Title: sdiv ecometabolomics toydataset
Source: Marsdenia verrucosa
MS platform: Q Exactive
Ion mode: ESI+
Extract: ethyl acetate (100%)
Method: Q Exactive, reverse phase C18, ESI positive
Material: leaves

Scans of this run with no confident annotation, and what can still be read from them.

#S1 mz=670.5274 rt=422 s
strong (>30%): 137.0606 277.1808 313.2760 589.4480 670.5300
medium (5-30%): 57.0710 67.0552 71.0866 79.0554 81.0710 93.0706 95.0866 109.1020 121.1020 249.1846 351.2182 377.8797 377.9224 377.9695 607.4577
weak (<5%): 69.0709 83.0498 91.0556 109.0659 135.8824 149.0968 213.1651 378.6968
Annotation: C38H72NO8+; most likely C38H68O8 as [M+NH4]+. No structure assigned.
Peak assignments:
- 57.0710 C4H9+
- 67.0552 C5H7+
- 69.0709 C5H9+
- 71.0866 C5H11+
- 79.0554 C6H7+
- 81.0710 C6H9+
- 83.0498 C5H7O+
- 93.0706 C7H9+
- 95.0866 C7H11+
- 109.0659 C7H9O+
- 109.1020 C8H13+
- 137.0606 C8H9O2+
- 149.0968 C10H13O+
- 277.1808 C17H25O3+
- 313.2760 C19H37O3+
- 351.2182 C20H31O5+
- 589.4480 C36H61O6+
- 607.4577 C36H63O7+
- 670.5300 C38H72NO8+ (precursor)
Possible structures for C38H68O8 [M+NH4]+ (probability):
- CCCCCCCCCCCCC(O)C1CCC(C(O)CCC2CC(CCCCCC(O)CC3=CC(C)OC3=O)OC(C)(C)O2)O1 0.11
- CCCCCCCCCCCCC(O)C1CCC(C(O)CCCC2OC(C)(C)OC2CCCCCC(O)CC2=CC(C)OC2=O)O1 0.07
- CCCCCCCCCCCCC1OC(C)(C)OC1CCC(O)C1CCC(CC(O)CCCCCC(O)CC2=CC(C)OC2=O)O1 0.03
- something else 0.79

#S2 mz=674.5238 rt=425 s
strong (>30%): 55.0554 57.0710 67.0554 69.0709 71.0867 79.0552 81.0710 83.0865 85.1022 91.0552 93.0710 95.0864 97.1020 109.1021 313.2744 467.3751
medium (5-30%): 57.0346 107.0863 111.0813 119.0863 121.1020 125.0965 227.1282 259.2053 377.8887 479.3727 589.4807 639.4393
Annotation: Low-mass fragments fit 125.0965 C8H13O+, 119.0863 C9H11+, 111.0813 C7H11O+, 109.1021 C8H13+, 107.0863 C8H11+, 97.1020 C7H13+, 95.0864 C7H11+, 93.0710 C7H9+, 91.0552 C7H7+, 85.1022 C6H13+, 83.0865 C6H11+, 79.0552 C6H7+. No formula scored well. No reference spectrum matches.

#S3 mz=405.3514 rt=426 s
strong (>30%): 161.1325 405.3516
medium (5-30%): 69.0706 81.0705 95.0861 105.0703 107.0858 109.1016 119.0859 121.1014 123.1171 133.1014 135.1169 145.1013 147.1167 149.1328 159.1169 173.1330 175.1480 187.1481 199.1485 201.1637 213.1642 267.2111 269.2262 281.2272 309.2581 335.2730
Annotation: Ion formula probably C30H45+. May be an in-source fragment.
Peak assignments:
- 69.0706 C5H9+
- 81.0705 C6H9+
- 95.0861 C7H11+
- 105.0703 C8H9+
- 107.0858 C8H11+
- 109.1016 C8H13+
- 119.0859 C9H11+
- 123.1171 C9H15+
- 135.1169 C10H15+
- 145.1013 C11H13+
- 147.1167 C11H15+
- 149.1328 C11H17+
- 159.1169 C12H15+
- 161.1325 C12H17+
- 173.1330 C13H17+
- 175.1480 C13H19+
- 187.1481 C14H19+
- 199.1485 C15H19+
- 201.1637 C15H21+
- 213.1642 C16H21+
- 267.2111 C20H27+
- 269.2262 C20H29+
- 281.2272 C21H29+
- 309.2581 C23H33+
- 335.2730 C25H35+
- 405.3516 C30H45+ (precursor)
